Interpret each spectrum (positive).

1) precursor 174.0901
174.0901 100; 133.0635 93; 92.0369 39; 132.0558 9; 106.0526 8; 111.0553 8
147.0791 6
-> By mass alone: 132.0558 C7H6N3+. RT 738 s.

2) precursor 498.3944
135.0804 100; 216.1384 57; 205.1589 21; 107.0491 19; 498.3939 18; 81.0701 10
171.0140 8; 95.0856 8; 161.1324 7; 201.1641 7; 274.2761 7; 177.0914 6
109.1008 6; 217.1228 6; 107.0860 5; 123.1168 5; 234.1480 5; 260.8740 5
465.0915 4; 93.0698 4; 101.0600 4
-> Fragment formulas: 216.1384 C14H18NO+, 205.1589 C14H21O+, 135.0804 C9H11O+. Ion formula probably C32H52NO3+. RT 733 s.
Chance of each structure for C32H51NO3 [M+H]+: C=C(C)C1CCC2(C=NO)CCC3(C)C(CCC4C5(C)CCC(OC(C)=O)C(C)(C)C5CCC43C)C12 0.05; CC(=O)OC1(N)CCC2(C)C(CCC3(C)C2CCC2C4=C(C(C)C)C(=O)CC4(C)CCC23C)C1(C)C 0.05; something else 0.90

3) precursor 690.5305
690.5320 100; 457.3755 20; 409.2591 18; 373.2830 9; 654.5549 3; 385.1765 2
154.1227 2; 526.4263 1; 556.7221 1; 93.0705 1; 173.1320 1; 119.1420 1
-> Formula candidates: C41H72NO7+ (score 0.69, explains 67%). The first would be C41H71NO7 as [M+H]+. Assuming C41H72NO7+: assigned ions: 409.2591 C23H37O6+, 154.1227 C9H16NO+. RT 740 s.

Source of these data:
Instrument: Q Exactive
Run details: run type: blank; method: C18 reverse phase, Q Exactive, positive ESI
Title: Lab ETNP 2017 and 2018
